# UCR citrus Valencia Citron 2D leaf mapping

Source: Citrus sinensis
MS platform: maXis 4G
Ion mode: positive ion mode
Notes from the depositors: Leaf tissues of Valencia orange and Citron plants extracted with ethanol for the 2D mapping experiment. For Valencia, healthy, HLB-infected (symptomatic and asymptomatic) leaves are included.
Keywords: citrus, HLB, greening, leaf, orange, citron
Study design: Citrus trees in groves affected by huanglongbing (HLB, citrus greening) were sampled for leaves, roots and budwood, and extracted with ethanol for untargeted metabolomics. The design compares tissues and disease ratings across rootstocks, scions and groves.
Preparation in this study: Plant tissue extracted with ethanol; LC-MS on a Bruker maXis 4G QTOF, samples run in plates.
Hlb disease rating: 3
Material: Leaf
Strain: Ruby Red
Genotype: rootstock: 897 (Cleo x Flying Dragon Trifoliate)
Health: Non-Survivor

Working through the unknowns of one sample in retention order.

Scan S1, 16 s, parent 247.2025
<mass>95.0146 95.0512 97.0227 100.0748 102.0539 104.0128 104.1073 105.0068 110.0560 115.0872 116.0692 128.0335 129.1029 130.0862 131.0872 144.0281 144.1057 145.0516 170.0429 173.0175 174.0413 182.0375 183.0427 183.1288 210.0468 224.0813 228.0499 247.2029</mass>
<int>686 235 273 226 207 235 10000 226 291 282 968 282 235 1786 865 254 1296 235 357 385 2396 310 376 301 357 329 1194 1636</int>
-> Candidate ion formulas, none certain: C12H27N2O3+ (score 0.08, explains 37%). By mass alone: 116.0692 C5H10NO2+, 104.1073 C5H14NO+.

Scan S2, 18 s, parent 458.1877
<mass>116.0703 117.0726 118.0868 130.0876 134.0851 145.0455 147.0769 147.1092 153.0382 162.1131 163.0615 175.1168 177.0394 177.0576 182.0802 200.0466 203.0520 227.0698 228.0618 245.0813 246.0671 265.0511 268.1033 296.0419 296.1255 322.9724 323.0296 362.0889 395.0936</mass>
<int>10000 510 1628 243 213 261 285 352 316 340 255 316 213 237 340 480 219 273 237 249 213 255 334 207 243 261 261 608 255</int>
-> Best ion formula, uncertain: C17H32NO13+. Confidence 0.56.
Fragment ions: 116.0703 C5H10NO2+; 118.0868 C5H12NO2+
Structure candidates for C17H31NO13 [M+H]+, most likely first: CC(C)(OCC1OC(OC2OC(CO)C(O)C(O)C2O)C(O)C(O)C1O)C(N)C(=O)O 0.20; OCC1NCC(O)C1OC1OC(CO)C(OC2OC(CO)C(O)C(O)C2O)C(O)C1O (in silico) 0.03; not listed 0.77

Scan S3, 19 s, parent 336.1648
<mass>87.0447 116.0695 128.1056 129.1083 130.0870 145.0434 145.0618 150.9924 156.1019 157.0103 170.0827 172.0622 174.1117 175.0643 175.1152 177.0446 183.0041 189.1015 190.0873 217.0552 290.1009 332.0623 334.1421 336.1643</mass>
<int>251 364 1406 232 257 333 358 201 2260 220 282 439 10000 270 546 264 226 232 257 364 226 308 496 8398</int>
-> C14H26NO8+; most likely C14H25NO8 as [M+H]+. No structure assigned. Confidence 0.81.
Fragment ions: 128.1056 C7H14NO+; 156.1019 C8H14NO2+; 174.1117 C8H16NO3+; 336.1643 precursor

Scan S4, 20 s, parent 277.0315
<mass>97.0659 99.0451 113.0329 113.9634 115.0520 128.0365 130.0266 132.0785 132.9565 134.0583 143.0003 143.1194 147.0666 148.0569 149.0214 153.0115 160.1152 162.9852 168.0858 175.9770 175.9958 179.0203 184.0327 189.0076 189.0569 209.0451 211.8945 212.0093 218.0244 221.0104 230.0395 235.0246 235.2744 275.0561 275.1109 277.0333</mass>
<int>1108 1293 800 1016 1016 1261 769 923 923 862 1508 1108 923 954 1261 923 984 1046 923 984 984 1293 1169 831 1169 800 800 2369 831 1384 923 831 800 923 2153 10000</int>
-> Best ion formula, uncertain: C8H14KO8+. Another ion of the same compound would help confirm this.

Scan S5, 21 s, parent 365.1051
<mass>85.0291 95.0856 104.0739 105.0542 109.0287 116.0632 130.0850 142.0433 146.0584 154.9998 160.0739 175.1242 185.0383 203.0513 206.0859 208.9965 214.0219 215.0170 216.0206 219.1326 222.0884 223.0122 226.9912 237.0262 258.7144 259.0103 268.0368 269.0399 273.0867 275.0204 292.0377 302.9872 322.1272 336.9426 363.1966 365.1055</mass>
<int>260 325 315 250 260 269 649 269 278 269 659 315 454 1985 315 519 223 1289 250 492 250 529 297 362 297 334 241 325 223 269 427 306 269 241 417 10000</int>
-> Best ion formula, uncertain: C12H22NaO11+. A better scan would help confirm this.

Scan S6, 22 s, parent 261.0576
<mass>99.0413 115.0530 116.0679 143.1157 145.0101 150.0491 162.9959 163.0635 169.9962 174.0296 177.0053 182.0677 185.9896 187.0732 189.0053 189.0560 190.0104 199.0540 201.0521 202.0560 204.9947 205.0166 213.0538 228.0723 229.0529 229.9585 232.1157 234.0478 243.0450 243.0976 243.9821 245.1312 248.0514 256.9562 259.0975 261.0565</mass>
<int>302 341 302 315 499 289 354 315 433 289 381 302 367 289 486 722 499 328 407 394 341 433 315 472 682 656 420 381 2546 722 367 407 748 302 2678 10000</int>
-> Best ion formula, uncertain: C8H14NaO8+. Another ion of the same compound would help confirm this.

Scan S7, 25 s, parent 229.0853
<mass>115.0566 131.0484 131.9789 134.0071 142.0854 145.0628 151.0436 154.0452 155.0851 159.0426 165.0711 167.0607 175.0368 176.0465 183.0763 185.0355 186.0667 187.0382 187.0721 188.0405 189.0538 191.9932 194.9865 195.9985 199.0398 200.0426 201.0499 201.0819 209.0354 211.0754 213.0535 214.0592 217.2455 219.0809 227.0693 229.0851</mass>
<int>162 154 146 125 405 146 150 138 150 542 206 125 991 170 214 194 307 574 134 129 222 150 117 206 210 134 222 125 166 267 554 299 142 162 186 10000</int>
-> Composition C14H13O3+; not identified further.

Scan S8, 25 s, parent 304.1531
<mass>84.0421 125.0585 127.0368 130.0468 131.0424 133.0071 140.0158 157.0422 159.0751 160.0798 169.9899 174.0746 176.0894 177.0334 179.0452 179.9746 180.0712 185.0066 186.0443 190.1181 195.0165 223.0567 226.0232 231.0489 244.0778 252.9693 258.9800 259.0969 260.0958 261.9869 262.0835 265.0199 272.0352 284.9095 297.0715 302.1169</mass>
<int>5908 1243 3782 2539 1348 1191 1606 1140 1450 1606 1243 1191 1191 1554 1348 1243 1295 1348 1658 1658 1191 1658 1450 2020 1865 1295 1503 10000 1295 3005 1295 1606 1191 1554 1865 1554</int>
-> Best ion formula, uncertain: C17H22NO4+. A better scan would help confirm this. Some main peaks are unassigned, so the spectrum may be mixed.

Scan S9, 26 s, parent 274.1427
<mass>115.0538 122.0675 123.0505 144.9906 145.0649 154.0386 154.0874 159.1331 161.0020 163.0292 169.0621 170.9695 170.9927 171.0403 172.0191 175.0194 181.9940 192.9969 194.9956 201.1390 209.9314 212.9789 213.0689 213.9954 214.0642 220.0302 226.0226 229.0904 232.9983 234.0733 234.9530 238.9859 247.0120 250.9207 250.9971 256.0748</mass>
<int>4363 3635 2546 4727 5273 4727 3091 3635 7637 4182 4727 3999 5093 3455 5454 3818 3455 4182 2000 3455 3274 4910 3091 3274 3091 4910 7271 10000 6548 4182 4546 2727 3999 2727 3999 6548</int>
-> Best ion formula, uncertain: C16H20NO3+. A better scan would help confirm this. Some main peaks are unassigned, so the spectrum may be mixed.

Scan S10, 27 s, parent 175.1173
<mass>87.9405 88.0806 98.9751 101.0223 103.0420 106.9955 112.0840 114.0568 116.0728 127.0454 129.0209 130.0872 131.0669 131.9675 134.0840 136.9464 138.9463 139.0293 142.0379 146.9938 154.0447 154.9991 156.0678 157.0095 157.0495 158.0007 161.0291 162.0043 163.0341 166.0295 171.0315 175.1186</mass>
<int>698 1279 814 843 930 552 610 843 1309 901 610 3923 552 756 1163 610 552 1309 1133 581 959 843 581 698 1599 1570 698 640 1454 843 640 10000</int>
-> Best ion formula, uncertain: C6H15N4O2+. A better scan would help confirm this.

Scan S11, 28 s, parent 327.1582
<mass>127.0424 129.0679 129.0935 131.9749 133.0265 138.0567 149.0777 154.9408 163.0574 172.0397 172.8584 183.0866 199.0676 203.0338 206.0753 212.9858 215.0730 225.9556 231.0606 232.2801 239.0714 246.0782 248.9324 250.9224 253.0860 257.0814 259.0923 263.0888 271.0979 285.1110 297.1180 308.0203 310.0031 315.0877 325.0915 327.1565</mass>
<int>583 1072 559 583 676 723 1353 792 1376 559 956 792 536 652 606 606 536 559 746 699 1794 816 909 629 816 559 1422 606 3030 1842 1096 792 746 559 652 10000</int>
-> Best ion formula, uncertain: C20H23O4+.

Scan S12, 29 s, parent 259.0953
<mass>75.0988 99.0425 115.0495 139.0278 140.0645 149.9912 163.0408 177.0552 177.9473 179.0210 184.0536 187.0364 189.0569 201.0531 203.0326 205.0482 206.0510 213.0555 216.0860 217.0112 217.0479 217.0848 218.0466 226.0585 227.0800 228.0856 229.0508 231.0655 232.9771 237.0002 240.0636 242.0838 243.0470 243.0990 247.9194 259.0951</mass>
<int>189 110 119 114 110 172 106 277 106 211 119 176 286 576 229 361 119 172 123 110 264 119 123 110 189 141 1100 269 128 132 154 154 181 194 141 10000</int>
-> Best ion formula, uncertain: C15H15O4+. Confidence 0.87.
Fragment ions: 99.0425 C5H7O2+; 177.0552 C10H9O3+ (C5H6O lost); 201.0531 C12H9O3+ (C3H6O lost); 203.0326 C11H7O4+ (C4H8 lost); 205.0482 C11H9O4+ (C4H6 lost); 213.0555 C13H9O3+ (C2H6O lost); 217.0479 C12H9O4+ (C3H6 lost); 217.0848 C13H13O3+ (C2H2O lost); 229.0508 C13H9O4+ (C2H6 lost); 231.0655 C13H11O4+ (C2H4 lost); 259.0951 precursor
Structure candidates for C15H14O4 [M+H]+, most likely first: 5-Methoxyseselin, COc1cc2c(c3oc(=O)ccc13)C=CC(C)(C)O2 0.07; 4-methoxy-8,8-dimethylpyrano[2,3-f]chromen-2-one, COc1cc(=O)oc2c3c(ccc12)OC(C)(C)C=C3 0.05; Alloxanthoxyletin, COc1cc2oc(=O)ccc2c2c1C=CC(C)(C)O2 0.05; not listed 0.83

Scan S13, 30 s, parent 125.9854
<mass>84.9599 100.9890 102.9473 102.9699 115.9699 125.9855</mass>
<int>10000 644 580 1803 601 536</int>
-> Probably not a sample metabolite as such: calcium adduct ion, CaC3H4NO2+. Confidence 0.74.

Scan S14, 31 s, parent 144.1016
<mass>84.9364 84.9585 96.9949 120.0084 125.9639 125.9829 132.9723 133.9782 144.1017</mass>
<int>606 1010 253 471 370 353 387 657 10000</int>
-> Best ion formula, uncertain: C7H14NO2+.

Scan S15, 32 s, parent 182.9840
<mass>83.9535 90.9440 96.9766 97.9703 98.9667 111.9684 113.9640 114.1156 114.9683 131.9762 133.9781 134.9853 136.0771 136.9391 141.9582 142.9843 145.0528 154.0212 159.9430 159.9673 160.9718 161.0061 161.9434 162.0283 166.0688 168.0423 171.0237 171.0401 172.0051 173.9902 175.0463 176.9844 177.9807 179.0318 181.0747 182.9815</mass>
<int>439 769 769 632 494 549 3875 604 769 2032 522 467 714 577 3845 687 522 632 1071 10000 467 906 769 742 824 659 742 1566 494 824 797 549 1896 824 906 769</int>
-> Likely inorganic or metal-containing ion. A better scan would help confirm this. Confidence 0.78.

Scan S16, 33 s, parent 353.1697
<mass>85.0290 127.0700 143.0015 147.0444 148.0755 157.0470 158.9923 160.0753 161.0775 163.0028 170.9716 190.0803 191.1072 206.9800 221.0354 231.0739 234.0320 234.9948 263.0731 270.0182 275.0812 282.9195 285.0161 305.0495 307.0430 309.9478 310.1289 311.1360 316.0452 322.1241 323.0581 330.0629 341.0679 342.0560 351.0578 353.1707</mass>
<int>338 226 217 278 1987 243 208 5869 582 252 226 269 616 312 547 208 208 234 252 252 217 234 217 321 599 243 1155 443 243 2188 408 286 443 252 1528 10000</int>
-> Tentatively CNCCc1c[nH]c2ccc(OC3OC(CO)C(O)C(O)C3O)cc12 or a related isomer (C17H24N2O6, [M+H]+). A better scan would help confirm this. Confidence 0.58.
Fragment ions: 85.0290 C4H5O2+; 147.0444 C9H7O2+; 148.0755 C9H10NO+; 160.0753 C10H10NO+; 191.1072 C12H15O2+; 310.1289 C15H20NO6+ (C2H5N lost); 353.1707 precursor
Structure candidates for C17H24N2O6 [M+H]+, most likely first: CNCCc1c[nH]c2ccc(OC3OC(CO)C(O)C(O)C3O)cc12 0.58; CNCCc1c[nH]c2cc(OC3OC(CO)C(O)C(O)C3O)ccc12 (in silico) 0.03; not listed 0.39
